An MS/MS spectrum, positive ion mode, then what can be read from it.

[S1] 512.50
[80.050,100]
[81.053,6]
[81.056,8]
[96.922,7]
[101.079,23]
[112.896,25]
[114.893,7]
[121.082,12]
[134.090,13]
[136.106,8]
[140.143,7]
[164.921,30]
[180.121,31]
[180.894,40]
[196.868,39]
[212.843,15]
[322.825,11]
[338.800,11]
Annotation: Likely inorganic or metal-containing ion. Confidence 0.80. It comes off at 1.2 min.

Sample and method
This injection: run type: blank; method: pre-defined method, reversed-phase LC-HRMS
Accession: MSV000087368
